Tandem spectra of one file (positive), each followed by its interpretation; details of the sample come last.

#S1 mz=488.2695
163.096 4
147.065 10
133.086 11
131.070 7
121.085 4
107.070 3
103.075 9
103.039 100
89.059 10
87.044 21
Ion C20H42NO12+, likely [M+NH4]+ of C20H38O12; structure open. Likely class: Carboxylic acids and derivatives. It comes off at 345 s.
Candidates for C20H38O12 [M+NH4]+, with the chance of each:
- CCOC(=O)COCCOCCOCCOCCOCCOCCOCCOCC(=O)O (in silico): 0.15
- COC(=O)CCOCCOCCOCCOCCOCCOCCOCCOCC(=O)O: 0.13
- COC(=O)COCCOCCOCCOCCOCCOCCOCCOCC(=O)OC: 0.04
- CC(=O)OCCOCCOCCOCCOCCOCCOCCOCCOCC(=O)O: 0.03
- none of these: 0.65
Fragment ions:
- 147.065 = C6H11O4+
- 133.086 = C6H13O3+
- 131.070 = C6H11O3+
- 121.085 = C5H13O3+
- 103.075 = C5H11O2+
- 103.039 = C4H7O3+
- 89.059 = C4H9O2+
- 87.044 = C4H7O2+

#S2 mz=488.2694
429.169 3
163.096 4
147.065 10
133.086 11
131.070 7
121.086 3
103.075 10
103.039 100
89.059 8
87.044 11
Ion C20H42NO12+, likely [M+NH4]+ of C20H38O12; structure open. Likely class: Carboxylic acids and derivatives. It comes off at 356 s.
Candidates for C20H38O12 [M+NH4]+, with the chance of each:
- CCOC(=O)COCCOCCOCCOCCOCCOCCOCCOCC(=O)O (in silico): 0.15
- COC(=O)CCOCCOCCOCCOCCOCCOCCOCCOCC(=O)O: 0.13
- COC(=O)COCCOCCOCCOCCOCCOCCOCCOCC(=O)OC: 0.04
- CC(=O)OCCOCCOCCOCCOCCOCCOCCOCCOCC(=O)O: 0.03
- none of these: 0.65
Fragment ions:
- 147.065 = C6H11O4+
- 133.086 = C6H13O3+
- 131.070 = C6H11O3+
- 103.075 = C5H11O2+
- 103.039 = C4H7O3+
- 89.059 = C4H9O2+
- 87.044 = C4H7O2+

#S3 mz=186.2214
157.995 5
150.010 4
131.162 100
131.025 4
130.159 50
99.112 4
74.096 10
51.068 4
Composition C12H28N+; not identified further. Some main peaks are unassigned, so the spectrum may be mixed. It comes off at 358 s.

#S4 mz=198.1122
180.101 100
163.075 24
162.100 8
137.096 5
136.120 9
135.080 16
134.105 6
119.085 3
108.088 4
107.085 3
Ion C10H16NO3+, likely [M+H]+ of C10H15NO3; structure open. It comes off at 400 s.
Fragment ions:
- 180.101 = C10H14NO2+
- 163.075 = C10H11O2+
- 137.096 = C9H13O+
- 135.080 = C9H11O+

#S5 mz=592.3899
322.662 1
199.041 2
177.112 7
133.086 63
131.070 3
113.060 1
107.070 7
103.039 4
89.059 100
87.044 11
Ion C26H58NO13+, likely [M+NH4]+ of C26H54O13; structure open. It comes off at 408 s.
Candidates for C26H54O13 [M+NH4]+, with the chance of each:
- CCOCCOCCOCCOCCOCCOCCOCCOCCOCCOCCOCCOCCO: 0.43
- OCCOCCOCCOCCOCCOCCCCOCCOCCOCCOCCOCCOCCO: 0.05
- none of these: 0.52
Fragment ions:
- 177.112 = C8H17O4+
- 133.086 = C6H13O3+
- 107.070 = C4H11O3+
- 89.059 = C4H9O2+
- 87.044 = C4H7O2+

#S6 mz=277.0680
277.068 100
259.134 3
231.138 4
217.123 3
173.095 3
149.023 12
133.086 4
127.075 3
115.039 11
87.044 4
Composition C12H14NaO6+; not identified further. Another ion of the same compound would help confirm this. It comes off at 417 s.

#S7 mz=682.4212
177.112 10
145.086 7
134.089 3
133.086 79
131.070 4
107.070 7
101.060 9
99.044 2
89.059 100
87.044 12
Ion C29H64NO16+, likely [M+NH4]+ of C29H60O16; structure open. It comes off at 423 s.
Candidates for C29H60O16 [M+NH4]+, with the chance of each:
- OCCOCCOCCOCCOCCOCCOCCOCC(O)COCCOCCOCCOCCOCCOCCO (in silico): 0.09
- COC(O)COCCOCCOCCOCCOCCOCCOCCOCCOCCOCCOCCOCCOCCO: 0.05
- OCCOCCOCCOCCOCCOCCOCC(O)CC(O)COCCOCCOCCOCCOCCOCCO (in silico): 0.03
- none of these: 0.83
Fragment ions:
- 177.112 = C8H17O4+
- 145.086 = C7H13O3+
- 133.086 = C6H13O3+
- 131.070 = C6H11O3+
- 107.070 = C4H11O3+
- 101.060 = C5H9O2+
- 89.059 = C4H9O2+
- 87.044 = C4H7O2+

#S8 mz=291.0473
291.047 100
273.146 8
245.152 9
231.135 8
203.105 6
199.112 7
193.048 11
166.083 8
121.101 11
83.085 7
Composition C12H12NaO7+; not identified further. Another ion of the same compound would help confirm this. It comes off at 431 s.

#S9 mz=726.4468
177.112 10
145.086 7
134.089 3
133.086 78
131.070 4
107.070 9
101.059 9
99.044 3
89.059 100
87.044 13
Ion C31H68NO17+, likely [M+NH4]+ of C31H64O17; structure open. It comes off at 441 s.
Candidates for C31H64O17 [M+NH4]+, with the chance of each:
- OCCOCCOCCOCCOCCOCCOCCOCC(O)COCCOCCOCCOCCOCCOCCOCCO (in silico): 0.07
- OCCOCCOCCOCCOCCOCCOCCOCCOCC(O)COCCOCCOCCOCCOCCOCCO (in silico): 0.03
- none of these: 0.90
Fragment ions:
- 177.112 = C8H17O4+
- 145.086 = C7H13O3+
- 133.086 = C6H13O3+
- 107.070 = C4H11O3+
- 101.059 = C5H9O2+
- 89.059 = C4H9O2+
- 87.044 = C4H7O2+

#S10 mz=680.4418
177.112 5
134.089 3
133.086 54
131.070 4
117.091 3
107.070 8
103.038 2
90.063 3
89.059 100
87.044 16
Ion C30H66NO15+, likely [M+NH4]+ of C30H62O15; structure open. Likely class: Organooxygen compounds. It comes off at 448 s.
Candidates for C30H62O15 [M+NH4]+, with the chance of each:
- CCOCCOCCOCCOCCOCCOCCOCCOCCOCCOCCOCCOCCOCCOCCO: 0.43
- OCCOCCOCCOCCOCCOCCOCCCCOCCOCCOCCOCCOCCOCCOCCO: 0.17
- none of these: 0.40
Fragment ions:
- 177.112 = C8H17O4+
- 133.086 = C6H13O3+
- 107.070 = C4H11O3+
- 89.059 = C4H9O2+
- 87.044 = C4H7O2+

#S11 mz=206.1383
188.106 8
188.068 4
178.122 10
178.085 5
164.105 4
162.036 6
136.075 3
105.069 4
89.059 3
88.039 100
Ion C9H20NO4+, likely [M+H]+ of C9H19NO4; structure open. It comes off at 460 s.
Fragment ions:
- 88.039 = C3H6NO2+

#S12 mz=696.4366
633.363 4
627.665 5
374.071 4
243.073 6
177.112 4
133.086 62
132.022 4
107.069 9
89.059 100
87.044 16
[M+NH4]+ of C30H62O16, probably HO-PEG15-OH, OCCOCCOCCOCCOCCOCCOCCOCCOCCOCCOCCOCCOCCOCCOCCO. Likely class: Organooxygen compounds. It comes off at 464 s.
Candidates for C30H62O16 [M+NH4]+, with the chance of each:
- HO-PEG15-OH, OCCOCCOCCOCCOCCOCCOCCOCCOCCOCCOCCOCCOCCOCCOCCO: 0.86
- none of these: 0.14
Fragment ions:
- 177.112 = C8H17O4+
- 133.086 = C6H13O3+
- 107.069 = C4H11O3+
- 89.059 = C4H9O2+
- 87.044 = C4H7O2+

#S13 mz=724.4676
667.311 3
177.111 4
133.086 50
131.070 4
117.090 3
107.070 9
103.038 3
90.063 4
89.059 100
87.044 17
Tentative composition C32H70NO16+. It comes off at 464 s.
Candidates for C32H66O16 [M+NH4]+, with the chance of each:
- OCCOCCOCCOCCOCCOCCOCCOCCCCOCCOCCOCCOCCOCCOCCOCCO (in silico): 0.11
- CCOCCOCCOCCOCCOCCOCCOCCOCCOCCOCCOCCOCCOCCOCCOCCO: 0.04
- none of these: 0.85
Fragment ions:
- 177.111 = C8H17O4+
- 133.086 = C6H13O3+
- 107.070 = C4H11O3+
- 89.059 = C4H9O2+
- 87.044 = C4H7O2+

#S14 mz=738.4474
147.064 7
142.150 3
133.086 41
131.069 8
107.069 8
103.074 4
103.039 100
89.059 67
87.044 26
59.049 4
Ion C32H68NO17+, likely [M+NH4]+ of C32H64O17; structure open. It comes off at 475 s.
Candidates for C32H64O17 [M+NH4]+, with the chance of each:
- CC(C)(C)OC(=O)COCCOCCOCCOCCOCCOCCOCCOCCOCCOCCOCCOCCOCCOO (in silico): 0.07
- CC(=O)OCCOCCOCCOCCOCCOCCOCCOCCOCCOCCOCCOCCOCCOCCOCCO: 0.04
- none of these: 0.89
Fragment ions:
- 147.064 = C6H11O4+
- 133.086 = C6H13O3+
- 131.069 = C6H11O3+
- 107.069 = C4H11O3+
- 103.074 = C5H11O2+
- 103.039 = C4H7O3+
- 89.059 = C4H9O2+
- 87.044 = C4H7O2+

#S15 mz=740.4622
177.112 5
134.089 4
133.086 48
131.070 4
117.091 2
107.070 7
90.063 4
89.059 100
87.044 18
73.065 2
[M+NH4]+ of C32H66O17, probably HO-PEG16-OH, OCCOCCOCCOCCOCCOCCOCCOCCOCCOCCOCCOCCOCCOCCOCCOCCO. Likely class: Organooxygen compounds. It comes off at 481 s.
Candidates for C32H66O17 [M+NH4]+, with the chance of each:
- HO-PEG16-OH, OCCOCCOCCOCCOCCOCCOCCOCCOCCOCCOCCOCCOCCOCCOCCOCCO: 0.84
- none of these: 0.16
Fragment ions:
- 177.112 = C8H17O4+
- 133.086 = C6H13O3+
- 107.070 = C4H11O3+
- 89.059 = C4H9O2+
- 87.044 = C4H7O2+

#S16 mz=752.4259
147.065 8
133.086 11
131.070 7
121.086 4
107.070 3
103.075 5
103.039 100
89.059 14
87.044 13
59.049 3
Tentative composition C32H66NO18+. Likely class: Carboxylic acids and derivatives. It comes off at 487 s.
Candidates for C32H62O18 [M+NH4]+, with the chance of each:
- COC(=O)CCOCCOCCOCCOCCOCCOCCOCCOCCOCCOCCOCCOCCOCCOCC(=O)O (in silico): 0.07
- COC(=O)COCCOCCOCCOCCOCCOCCOCCOCCOCCOCCOCCOCCOCCOCC(=O)OC: 0.05
- CC(=O)OCCOCCOCCOCCOCCOCCOCCOCCOCCOCCOCCOCCOCCOCCOCC(=O)O (in silico): 0.04
- none of these: 0.84
Fragment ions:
- 147.065 = C6H11O4+
- 133.086 = C6H13O3+
- 131.070 = C6H11O3+
- 103.075 = C5H11O2+
- 103.039 = C4H7O3+
- 89.059 = C4H9O2+
- 87.044 = C4H7O2+

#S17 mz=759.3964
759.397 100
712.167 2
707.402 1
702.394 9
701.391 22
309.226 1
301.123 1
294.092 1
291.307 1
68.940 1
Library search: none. Candidate ion formulas, none certain: C36H64NaO13S+, score 0.11. It comes off at 490 s.

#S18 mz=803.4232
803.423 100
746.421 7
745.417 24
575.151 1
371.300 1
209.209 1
Tentative composition C47H60N2NaO8+. It comes off at 507 s.
Candidates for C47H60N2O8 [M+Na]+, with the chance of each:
- C=C1C=CC=C(C2C3CCCC4(OC(C)=O)CCC(=C(C)C(=O)Cc5cccc6c5OC(=O)NC6N)C(CCCCO)C4(C3)C2O)COCC#CCC(C)=CCC1 (in silico): 0.13
- none of these: 0.87

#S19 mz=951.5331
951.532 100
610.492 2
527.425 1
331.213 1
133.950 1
Tentative composition C41H84NaO22+. Another ion of the same compound would help confirm this. It comes off at 510 s.

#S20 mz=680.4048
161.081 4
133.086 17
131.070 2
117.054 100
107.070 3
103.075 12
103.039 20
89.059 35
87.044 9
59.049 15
[M+NH4]+ of C29H58O16; best candidate, uncertain: COC(=O)COCCOCCOCCOCCOCCOCCOCCOCCOCCOCCOCCOCCOCCO. Likely class: Carboxylic acids and derivatives. It comes off at 520 s.
Candidates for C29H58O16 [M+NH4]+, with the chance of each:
- COC(=O)COCCOCCOCCOCCOCCOCCOCCOCCOCCOCCOCCOCCOCCO: 0.66
- O=C(O)CCOCCOCCOCCOCCOCCOCCOCCOCCOCCOCCOCCOCCOCCO: 0.03
- none of these: 0.31
Fragment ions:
- 161.081 = C7H13O4+
- 133.086 = C6H13O3+
- 117.054 = C5H9O3+
- 103.075 = C5H11O2+
- 103.039 = C4H7O3+
- 89.059 = C4H9O2+
- 87.044 = C4H7O2+
- 59.049 = C3H7O+

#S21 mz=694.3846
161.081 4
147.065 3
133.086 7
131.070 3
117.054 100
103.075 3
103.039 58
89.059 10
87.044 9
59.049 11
[M+NH4]+ of C29H56O17; best candidate, uncertain: COC(=O)COCCOCCOCCOCCOCCOCCOCCOCCOCCOCCOCCOCCOCC(=O)O. Likely class: Carboxylic acids and derivatives. It comes off at 529 s.
Candidates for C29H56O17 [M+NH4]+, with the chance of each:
- COC(=O)COCCOCCOCCOCCOCCOCCOCCOCCOCCOCCOCCOCCOCC(=O)O: 0.62
- none of these: 0.38
Fragment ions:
- 161.081 = C7H13O4+
- 133.086 = C6H13O3+
- 117.054 = C5H9O3+
- 103.039 = C4H7O3+
- 89.059 = C4H9O2+
- 87.044 = C4H7O2+
- 59.049 = C3H7O+

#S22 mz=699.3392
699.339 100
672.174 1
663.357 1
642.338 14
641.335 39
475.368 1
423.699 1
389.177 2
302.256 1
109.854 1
Ion C29H56NaO17+, likely [M+Na]+ of C29H56O17; structure open. Likely class: Carboxylic acids and derivatives. It comes off at 532 s.
Candidates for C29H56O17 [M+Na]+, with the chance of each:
- COC(=O)COCCOCCOCCOCCOCCOCCOCCOCCOCCOCCOCCOCCOCC(=O)O: 0.45
- none of these: 0.55

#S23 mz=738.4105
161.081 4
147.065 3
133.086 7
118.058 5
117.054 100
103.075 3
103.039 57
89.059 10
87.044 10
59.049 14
[M+NH4]+ of C31H60O18; best candidate, uncertain: COC(=O)COCCOCCOCCOCCOCCOCCOCCOCCOCCOCCOCCOCCOCCOCC(=O)O. Likely class: Carboxylic acids and derivatives. It comes off at 548 s.
Candidates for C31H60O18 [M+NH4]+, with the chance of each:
- COC(=O)COCCOCCOCCOCCOCCOCCOCCOCCOCCOCCOCCOCCOCCOCC(=O)O: 0.54
- none of these: 0.46
Fragment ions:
- 133.086 = C6H13O3+
- 117.054 = C5H9O3+
- 103.039 = C4H7O3+
- 89.059 = C4H9O2+
- 87.044 = C4H7O2+
- 59.049 = C3H7O+

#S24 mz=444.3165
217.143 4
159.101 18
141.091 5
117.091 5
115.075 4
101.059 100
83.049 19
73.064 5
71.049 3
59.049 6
Ion C20H46NO9+, likely [M+NH4]+ of C20H42O9; structure open. Likely class: Organooxygen compounds. It comes off at 574 s.
Fragment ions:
- 217.143 = C11H21O4+
- 159.101 = C8H15O3+
- 141.091 = C8H13O2+
- 117.091 = C6H13O2+
- 101.059 = C5H9O2+
- 83.049 = C5H7O+
- 73.064 = C4H9O+
- 59.049 = C3H7O+

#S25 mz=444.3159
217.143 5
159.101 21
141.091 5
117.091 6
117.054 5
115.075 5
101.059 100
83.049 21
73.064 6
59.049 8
Ion C20H46NO9+, likely [M+NH4]+ of C20H42O9; structure open. Likely class: Organooxygen compounds. It comes off at 575 s.
Fragment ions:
- 217.143 = C11H21O4+
- 159.101 = C8H15O3+
- 141.091 = C8H13O2+
- 117.091 = C6H13O2+
- 117.054 = C5H9O3+
- 115.075 = C6H11O2+
- 101.059 = C5H9O2+
- 83.049 = C5H7O+
- 73.064 = C4H9O+
- 59.049 = C3H7O+

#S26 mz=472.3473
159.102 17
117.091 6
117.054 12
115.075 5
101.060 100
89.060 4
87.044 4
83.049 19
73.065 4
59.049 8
Tentative composition C22H50NO9+. It comes off at 579 s.
Fragment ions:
- 159.102 = C8H15O3+
- 117.091 = C6H13O2+
- 117.054 = C5H9O3+
- 115.075 = C6H11O2+
- 101.060 = C5H9O2+
- 89.060 = C4H9O2+
- 87.044 = C4H7O2+
- 83.049 = C5H7O+
- 73.065 = C4H9O+
- 59.049 = C3H7O+

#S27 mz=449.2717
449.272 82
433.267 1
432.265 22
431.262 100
Ion C20H42NaO9+, likely [M+Na]+ of C20H42O9; structure open. Likely class: Organooxygen compounds. Another ion of the same compound would help confirm this. It comes off at 580 s.
Fragment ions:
- 449.272 = C20H42NaO9+ (precursor)
- 431.262 = C20H40NaO8+

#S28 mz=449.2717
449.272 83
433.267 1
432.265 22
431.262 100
Ion C20H42NaO9+, likely [M+Na]+ of C20H42O9; structure open. Another ion of the same compound would help confirm this. It comes off at 581 s.
Fragment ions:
- 449.272 = C20H42NaO9+ (precursor)
- 431.262 = C20H40NaO8+

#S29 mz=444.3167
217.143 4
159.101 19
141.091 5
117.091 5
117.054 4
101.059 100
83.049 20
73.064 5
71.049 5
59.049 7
Ion C20H46NO9+, likely [M+NH4]+ of C20H42O9; structure open. Likely class: Organooxygen compounds. It comes off at 584 s.
Fragment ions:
- 217.143 = C11H21O4+
- 159.101 = C8H15O3+
- 141.091 = C8H13O2+
- 117.091 = C6H13O2+
- 117.054 = C5H9O3+
- 101.059 = C5H9O2+
- 83.049 = C5H7O+
- 73.064 = C4H9O+
- 71.049 = C4H7O+
- 59.049 = C3H7O+

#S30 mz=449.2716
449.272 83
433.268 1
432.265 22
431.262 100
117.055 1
Ion C20H42NaO9+, likely [M+Na]+ of C20H42O9; structure open. Likely class: Organooxygen compounds. Another ion of the same compound would help confirm this. It comes off at 589 s.
Fragment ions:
- 449.272 = C20H42NaO9+ (precursor)
- 431.262 = C20H40NaO8+

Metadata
Source given for the study: environmental samples
Instrument: Q Exactive
Preparation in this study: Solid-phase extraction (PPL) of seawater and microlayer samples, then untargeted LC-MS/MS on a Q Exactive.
Extract: solid-phase extraction (PPL)
Setting: seaspray mesocosm
Material: filter
Study: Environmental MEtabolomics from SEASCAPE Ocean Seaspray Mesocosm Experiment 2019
